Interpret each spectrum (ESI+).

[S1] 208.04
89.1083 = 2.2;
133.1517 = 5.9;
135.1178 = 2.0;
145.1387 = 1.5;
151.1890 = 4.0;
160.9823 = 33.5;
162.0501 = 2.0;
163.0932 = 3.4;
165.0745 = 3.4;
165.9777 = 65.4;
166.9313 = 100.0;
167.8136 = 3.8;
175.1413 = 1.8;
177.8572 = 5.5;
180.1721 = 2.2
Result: Reads as inorganic or metal-containing ion. This scan alone may not settle the call. Estimated probability 0.78. RT = 1258 s

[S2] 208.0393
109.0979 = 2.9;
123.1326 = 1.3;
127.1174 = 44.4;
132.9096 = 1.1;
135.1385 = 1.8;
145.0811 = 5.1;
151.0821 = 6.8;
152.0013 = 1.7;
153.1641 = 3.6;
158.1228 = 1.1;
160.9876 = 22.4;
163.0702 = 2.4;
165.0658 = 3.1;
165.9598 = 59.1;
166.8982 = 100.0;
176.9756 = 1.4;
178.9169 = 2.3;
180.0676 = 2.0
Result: Reads as inorganic or metal-containing ion. This scan alone may not settle the call. Estimated probability 0.78. RT = 1259 s

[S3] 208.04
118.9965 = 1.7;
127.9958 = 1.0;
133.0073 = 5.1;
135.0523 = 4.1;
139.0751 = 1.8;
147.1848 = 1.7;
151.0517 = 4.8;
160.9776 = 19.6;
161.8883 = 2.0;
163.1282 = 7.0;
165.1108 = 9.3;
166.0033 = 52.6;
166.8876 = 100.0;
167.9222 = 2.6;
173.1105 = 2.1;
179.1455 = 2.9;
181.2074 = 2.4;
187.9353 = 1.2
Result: Reads as inorganic or metal-containing ion. This scan alone may not settle the call. Estimated probability 0.78. RT = 1260 s

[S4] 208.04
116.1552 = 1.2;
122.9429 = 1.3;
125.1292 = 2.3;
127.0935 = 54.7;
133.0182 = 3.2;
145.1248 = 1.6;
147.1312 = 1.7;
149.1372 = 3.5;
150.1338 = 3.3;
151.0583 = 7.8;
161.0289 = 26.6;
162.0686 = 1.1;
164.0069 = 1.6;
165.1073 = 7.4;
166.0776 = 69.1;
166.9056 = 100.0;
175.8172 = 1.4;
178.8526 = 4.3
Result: Reads as inorganic or metal-containing ion. This scan alone may not settle the call. Estimated probability 0.75. RT = 1262 s

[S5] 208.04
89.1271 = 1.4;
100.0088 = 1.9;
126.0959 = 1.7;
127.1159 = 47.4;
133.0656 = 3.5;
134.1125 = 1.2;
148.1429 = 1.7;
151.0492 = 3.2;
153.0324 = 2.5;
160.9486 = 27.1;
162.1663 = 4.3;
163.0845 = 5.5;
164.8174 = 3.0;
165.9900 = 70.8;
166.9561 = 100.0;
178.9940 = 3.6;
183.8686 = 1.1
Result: Reads as inorganic or metal-containing ion. This scan alone may not settle the call. Estimated probability 0.78. RT = 1263 s

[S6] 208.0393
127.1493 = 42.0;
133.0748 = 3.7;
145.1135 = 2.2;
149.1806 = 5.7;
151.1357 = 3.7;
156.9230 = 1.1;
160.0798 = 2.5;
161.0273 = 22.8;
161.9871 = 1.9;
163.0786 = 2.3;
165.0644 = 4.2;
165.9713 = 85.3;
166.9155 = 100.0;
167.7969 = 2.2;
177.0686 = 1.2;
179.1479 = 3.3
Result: Reads as inorganic or metal-containing ion. This scan alone may not settle the call. Estimated probability 0.76. RT = 1264 s

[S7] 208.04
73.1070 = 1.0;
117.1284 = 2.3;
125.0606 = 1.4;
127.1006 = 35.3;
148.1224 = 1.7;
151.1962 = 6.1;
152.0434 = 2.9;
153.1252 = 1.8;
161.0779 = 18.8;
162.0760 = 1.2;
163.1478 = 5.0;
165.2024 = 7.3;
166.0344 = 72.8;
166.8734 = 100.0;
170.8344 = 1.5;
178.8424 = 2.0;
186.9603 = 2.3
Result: Reads as inorganic or metal-containing ion. This scan alone may not settle the call. Estimated probability 0.70. RT = 1265 s

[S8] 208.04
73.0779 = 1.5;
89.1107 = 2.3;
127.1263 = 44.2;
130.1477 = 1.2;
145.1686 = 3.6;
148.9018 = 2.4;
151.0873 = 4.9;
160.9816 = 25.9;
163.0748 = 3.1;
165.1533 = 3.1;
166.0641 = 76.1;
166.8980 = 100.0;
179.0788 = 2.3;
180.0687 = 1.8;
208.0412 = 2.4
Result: Reads as inorganic or metal-containing ion. This scan alone may not settle the call. Estimated probability 0.76. RT = 1266 s

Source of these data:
Sample origin: Thalassiosira pseudonana
Instrument: Thermo Scientific LTQ FT Ultra
Sample: extract: 90:10 water:acetonitrile; method: reverse phase LC, LTQ FT Ultra, ESI positive
Study: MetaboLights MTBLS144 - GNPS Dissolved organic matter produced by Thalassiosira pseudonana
